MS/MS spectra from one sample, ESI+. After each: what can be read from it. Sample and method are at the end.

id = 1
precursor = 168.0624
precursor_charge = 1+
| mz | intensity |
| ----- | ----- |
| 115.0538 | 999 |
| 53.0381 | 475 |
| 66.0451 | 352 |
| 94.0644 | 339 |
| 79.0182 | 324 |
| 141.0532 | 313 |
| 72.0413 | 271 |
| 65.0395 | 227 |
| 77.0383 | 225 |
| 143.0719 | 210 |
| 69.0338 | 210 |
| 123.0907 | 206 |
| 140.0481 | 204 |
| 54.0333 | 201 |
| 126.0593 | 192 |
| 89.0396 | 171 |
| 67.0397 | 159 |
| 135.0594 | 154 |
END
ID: Ion C6H11NNaO3+, likely [M+Na]+ of C6H11NO3; structure open. A better scan would help confirm this. Confidence 0.71. RT 95 s.
Peak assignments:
  m/z 53.0381 C4H5+
  m/z 54.0333 C3H4N+
  m/z 65.0395 C5H5+
  m/z 69.0338 C4H5O+ (loss of C2H6NNaO2)
  m/z 77.0383 C6H5+ (loss of H6NNaO3)
  m/z 79.0182 C5H3O+ (loss of CH8NNaO2)
  m/z 94.0644 C6H8N+ (loss of H3NaO3)
  m/z 141.0532 C5H10NaO3+ (loss of HCN)

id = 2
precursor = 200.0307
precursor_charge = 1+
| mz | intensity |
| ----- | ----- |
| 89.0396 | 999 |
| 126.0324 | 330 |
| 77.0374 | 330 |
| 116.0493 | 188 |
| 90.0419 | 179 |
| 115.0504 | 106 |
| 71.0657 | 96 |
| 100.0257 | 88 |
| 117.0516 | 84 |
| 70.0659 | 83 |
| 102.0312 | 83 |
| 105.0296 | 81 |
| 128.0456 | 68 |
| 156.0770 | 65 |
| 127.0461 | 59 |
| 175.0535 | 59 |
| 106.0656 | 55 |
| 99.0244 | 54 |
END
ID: Tentative composition C9H7NNaO3+. Confidence 0.54. RT 99 s.
Peak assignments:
  m/z 89.0396 C7H5+
  m/z 102.0312 C5H5NNa+ (loss of C4H2O3)
  m/z 116.0493 C8H6N+ (loss of CHNaO3)
  m/z 128.0456 C7H7NNa+ (loss of C2O3)

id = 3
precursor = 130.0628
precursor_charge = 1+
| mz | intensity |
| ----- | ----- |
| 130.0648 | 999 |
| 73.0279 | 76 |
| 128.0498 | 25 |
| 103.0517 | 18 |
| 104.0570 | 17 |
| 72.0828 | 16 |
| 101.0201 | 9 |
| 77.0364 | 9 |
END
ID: Neutral losses: HCN to 103.0517. Fragments with one fitting formula: 73.0279 C3H5O2+. RT 87 s.

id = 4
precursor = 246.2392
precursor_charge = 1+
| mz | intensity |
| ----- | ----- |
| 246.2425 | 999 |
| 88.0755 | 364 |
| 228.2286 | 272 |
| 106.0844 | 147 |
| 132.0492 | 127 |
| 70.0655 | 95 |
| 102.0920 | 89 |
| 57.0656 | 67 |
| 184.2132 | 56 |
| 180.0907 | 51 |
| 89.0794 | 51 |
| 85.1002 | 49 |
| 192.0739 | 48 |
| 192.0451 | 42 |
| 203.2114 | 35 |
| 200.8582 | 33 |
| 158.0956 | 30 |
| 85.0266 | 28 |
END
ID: Composition C14H32NO2+; not identified further. A better scan would help confirm this. Confidence 0.94. RT 102 s.
Peak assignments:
  m/z 85.1002 C6H13+
  m/z 246.2425 C14H32NO2+ precursor

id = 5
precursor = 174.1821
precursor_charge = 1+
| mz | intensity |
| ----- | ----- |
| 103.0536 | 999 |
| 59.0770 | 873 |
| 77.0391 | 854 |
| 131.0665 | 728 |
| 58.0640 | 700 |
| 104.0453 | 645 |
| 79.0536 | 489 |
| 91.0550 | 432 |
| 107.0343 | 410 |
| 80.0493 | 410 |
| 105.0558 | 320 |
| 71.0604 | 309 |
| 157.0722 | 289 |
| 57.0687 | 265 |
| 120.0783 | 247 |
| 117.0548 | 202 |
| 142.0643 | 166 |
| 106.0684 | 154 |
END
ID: Fragments with one fitting formula: 57.0687 C4H9+. RT 84 s.

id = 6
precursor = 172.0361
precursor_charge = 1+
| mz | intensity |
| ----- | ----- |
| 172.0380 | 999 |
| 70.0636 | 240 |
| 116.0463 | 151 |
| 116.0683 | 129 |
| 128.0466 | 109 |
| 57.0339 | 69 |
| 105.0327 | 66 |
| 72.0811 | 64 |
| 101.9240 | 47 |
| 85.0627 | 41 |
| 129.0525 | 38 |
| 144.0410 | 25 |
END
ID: Neutral losses: CO to 144.0410, CO2 to 128.0466. Fragments with one fitting formula: 57.0339 C3H5O+. RT 99 s.

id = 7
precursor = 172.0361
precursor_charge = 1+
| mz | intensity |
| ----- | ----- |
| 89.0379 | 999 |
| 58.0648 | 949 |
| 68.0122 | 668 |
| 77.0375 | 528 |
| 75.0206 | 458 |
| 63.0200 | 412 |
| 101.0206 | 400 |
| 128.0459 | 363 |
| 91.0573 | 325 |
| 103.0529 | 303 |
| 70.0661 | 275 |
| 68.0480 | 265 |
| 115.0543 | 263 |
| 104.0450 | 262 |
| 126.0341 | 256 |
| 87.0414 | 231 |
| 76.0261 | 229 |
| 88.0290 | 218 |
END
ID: Tentative composition C8H7NNaO2+. RT 99 s.

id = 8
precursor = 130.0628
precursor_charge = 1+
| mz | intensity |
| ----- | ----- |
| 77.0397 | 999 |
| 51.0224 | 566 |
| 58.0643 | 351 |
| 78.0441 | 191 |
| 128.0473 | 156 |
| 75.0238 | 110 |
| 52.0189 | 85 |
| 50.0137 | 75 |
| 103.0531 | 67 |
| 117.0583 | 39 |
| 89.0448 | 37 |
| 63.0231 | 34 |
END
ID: Fragments with one fitting formula: 52.0189 C3H2N+. RT 87 s.

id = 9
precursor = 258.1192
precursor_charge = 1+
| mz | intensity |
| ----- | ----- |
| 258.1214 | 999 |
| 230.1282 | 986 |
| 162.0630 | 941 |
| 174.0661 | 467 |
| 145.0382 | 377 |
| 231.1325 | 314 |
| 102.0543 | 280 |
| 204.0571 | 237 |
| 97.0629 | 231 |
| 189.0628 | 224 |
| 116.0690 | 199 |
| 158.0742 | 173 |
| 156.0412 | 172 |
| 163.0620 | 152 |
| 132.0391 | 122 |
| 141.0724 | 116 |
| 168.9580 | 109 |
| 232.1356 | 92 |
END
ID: Fragments with one fitting formula: 116.0690 C5H10NO2+, 102.0543 C4H8NO2+. RT 106 s.

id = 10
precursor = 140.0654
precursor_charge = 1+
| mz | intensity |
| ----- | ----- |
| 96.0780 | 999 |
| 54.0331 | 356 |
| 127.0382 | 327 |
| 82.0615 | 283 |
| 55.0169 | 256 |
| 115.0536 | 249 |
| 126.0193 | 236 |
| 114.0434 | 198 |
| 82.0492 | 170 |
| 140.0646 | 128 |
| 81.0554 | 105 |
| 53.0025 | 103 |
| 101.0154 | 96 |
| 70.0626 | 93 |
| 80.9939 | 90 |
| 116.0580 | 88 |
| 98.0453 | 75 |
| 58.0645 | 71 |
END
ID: No confident match or formula. RT 92 s.

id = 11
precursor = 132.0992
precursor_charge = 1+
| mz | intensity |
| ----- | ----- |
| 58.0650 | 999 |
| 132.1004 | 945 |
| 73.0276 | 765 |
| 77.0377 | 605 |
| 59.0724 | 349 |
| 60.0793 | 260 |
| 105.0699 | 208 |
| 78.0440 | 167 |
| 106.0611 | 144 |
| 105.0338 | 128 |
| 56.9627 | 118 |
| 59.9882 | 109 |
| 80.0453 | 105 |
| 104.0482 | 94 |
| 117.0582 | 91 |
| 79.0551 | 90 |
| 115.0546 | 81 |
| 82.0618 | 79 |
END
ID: Fragments with one fitting formula: 73.0276 C3H5O2+, 60.0793 C3H10N+, 58.0650 C3H8N+. RT 96 s.

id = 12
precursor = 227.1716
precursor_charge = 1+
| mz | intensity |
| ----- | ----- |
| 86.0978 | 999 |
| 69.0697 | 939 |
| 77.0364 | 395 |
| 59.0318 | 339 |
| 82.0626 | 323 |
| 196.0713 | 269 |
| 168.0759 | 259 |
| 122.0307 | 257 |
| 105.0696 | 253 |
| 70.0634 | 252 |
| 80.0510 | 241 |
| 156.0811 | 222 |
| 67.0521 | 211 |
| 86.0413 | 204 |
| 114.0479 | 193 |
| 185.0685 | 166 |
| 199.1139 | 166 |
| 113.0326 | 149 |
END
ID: Fragments with one fitting formula: 113.0326 C4H5N2O2+, 70.0634 C4H8N+. RT 88 s.

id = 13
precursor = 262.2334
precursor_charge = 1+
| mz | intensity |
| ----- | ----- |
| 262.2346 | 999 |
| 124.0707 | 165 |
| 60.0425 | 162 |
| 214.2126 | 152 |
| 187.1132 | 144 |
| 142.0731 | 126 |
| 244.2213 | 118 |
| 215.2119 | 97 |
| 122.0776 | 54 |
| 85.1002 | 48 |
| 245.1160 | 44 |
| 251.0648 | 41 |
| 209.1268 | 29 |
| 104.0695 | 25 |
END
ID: Neutral losses: H2O to 244.2213. RT 104 s.

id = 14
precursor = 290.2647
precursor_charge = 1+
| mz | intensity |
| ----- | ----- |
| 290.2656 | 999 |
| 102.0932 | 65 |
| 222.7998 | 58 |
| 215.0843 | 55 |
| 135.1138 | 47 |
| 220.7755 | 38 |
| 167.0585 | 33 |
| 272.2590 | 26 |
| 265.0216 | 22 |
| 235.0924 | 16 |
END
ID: Composition C16H36NO3+; not identified further. A better scan would help confirm this. RT 104 s.

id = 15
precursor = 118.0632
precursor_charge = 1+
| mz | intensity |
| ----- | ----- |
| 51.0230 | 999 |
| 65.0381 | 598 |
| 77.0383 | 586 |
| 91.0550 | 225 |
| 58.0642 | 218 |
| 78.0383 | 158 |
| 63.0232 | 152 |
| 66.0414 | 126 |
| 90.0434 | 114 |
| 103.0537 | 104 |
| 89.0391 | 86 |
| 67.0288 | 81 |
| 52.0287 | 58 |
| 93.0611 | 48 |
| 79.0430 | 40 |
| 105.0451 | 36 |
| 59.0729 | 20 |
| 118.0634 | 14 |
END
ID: Fragments with one fitting formula: 51.0230 C4H3+. RT 88 s.

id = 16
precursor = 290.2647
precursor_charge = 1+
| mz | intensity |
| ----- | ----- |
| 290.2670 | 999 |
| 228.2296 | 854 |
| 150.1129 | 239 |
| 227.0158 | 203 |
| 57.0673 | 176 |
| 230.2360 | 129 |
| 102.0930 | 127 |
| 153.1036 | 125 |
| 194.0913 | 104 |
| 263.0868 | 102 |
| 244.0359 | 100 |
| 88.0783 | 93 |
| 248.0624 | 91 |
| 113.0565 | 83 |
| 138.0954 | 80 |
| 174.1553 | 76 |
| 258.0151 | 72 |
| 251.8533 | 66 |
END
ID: Composition C16H36NO3+; not identified further. A better scan would help confirm this. RT 104 s.

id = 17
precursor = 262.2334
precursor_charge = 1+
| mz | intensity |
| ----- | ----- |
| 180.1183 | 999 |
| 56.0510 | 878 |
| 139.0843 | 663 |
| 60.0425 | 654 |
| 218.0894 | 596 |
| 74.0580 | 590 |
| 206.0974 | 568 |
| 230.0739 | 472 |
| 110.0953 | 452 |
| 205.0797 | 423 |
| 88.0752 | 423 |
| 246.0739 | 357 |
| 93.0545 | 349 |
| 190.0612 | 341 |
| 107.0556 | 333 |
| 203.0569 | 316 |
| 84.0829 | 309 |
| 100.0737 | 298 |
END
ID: Not annotated. RT 104 s.

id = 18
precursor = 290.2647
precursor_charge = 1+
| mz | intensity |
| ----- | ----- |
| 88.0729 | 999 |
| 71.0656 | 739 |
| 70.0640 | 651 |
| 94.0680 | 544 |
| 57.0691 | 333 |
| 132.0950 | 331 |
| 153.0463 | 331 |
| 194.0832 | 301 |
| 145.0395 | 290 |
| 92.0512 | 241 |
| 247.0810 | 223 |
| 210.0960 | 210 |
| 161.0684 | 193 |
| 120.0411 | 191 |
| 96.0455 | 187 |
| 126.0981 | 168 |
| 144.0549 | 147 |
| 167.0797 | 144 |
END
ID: Composition C16H36NO3+; not identified further. A better scan would help confirm this. Much of the strong signal is not assigned to this ion. RT 104 s.

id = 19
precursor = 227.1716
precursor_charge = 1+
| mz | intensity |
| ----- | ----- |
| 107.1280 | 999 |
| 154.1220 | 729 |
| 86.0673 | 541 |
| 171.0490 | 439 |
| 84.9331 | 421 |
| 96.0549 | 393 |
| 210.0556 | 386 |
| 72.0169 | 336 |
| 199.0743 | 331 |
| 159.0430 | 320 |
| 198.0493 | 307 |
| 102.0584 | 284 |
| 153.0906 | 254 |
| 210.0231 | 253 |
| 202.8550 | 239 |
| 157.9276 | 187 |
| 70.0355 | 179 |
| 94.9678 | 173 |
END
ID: Unknown. RT 90 s.

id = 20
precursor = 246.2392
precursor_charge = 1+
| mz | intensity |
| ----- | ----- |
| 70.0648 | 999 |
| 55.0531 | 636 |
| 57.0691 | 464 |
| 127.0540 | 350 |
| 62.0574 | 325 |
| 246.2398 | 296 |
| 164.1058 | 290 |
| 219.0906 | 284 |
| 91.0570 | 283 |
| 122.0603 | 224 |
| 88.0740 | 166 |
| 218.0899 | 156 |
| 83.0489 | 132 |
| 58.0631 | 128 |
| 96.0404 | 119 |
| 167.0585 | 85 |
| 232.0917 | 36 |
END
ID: Ion C14H32NO2+, likely [M+H]+ of C14H31NO2; structure open. A better scan would help confirm this. Confidence 0.86. RT 104 s.
Structure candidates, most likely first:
  2-[decyl(2-hydroxyethyl)amino]ethanol, CCCCCCCCCCN(CCO)CCO as [M+H]+ (0.29)
  Myristic acid, CCCCCCCCCCCCCC(=O)O as [M+NH4]+ (0.22)
  other (0.49)
Peak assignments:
  m/z 55.0531 C4H7+
  m/z 57.0691 C4H9+
  m/z 70.0648 C4H8N+
  m/z 83.0489 C5H7O+
  m/z 88.0740 C4H10NO+
  m/z 246.2398 C14H32NO2+ precursor

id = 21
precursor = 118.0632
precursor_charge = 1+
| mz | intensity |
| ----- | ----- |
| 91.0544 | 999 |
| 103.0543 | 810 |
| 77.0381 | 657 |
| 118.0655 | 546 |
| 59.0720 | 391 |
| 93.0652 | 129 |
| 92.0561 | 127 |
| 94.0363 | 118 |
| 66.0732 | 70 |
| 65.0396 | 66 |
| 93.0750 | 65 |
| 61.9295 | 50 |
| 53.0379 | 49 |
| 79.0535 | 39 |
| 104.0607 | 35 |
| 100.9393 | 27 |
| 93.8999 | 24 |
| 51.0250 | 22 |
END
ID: Fragments with one fitting formula: 103.0543 C8H7+, 65.0396 C5H5+. RT 88 s.

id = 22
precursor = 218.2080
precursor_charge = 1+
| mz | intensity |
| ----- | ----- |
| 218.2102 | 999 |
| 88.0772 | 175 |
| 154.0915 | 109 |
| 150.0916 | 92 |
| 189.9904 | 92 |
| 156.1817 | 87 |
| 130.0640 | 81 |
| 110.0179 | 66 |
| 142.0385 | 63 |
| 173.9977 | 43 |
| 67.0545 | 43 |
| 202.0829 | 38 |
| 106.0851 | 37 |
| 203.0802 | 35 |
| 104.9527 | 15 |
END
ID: No confident match or formula. RT 85 s.

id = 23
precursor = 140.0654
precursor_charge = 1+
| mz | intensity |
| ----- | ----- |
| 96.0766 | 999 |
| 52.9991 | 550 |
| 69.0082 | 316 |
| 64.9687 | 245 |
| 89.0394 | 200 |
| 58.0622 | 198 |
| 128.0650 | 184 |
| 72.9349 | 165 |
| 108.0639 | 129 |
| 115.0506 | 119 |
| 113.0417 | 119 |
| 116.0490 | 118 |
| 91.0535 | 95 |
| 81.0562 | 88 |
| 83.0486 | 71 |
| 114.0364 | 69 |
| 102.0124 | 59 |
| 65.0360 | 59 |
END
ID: Neutral losses: CO2 to 96.0766. RT 99 s.

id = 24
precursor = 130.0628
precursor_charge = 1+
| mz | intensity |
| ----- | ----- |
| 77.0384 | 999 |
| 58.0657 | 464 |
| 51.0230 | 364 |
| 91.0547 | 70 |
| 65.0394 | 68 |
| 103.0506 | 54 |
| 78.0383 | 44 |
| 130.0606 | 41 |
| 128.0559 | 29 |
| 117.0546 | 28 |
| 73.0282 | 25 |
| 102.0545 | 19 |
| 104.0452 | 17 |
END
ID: Fragments with one fitting formula: 91.0547 C7H7+, 77.0384 C6H5+, 65.0394 C5H5+, 58.0657 C3H8N+, 51.0230 C4H3+. RT 89 s.

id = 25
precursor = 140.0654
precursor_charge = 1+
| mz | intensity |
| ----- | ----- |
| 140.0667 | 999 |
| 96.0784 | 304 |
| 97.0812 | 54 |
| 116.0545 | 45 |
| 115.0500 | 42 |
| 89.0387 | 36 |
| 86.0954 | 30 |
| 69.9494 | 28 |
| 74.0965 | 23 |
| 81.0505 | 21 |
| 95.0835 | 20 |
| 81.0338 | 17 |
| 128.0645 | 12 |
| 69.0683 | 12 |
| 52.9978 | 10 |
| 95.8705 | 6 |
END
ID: Unassigned. RT 99 s.

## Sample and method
Source: Antarctic bacteria
MS platform: Agilent QTOF
Study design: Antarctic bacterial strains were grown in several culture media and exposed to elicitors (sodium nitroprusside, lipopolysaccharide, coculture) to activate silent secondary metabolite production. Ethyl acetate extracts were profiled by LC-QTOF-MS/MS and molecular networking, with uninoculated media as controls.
Treatment: sodium nitroprusside (SNP)
Study: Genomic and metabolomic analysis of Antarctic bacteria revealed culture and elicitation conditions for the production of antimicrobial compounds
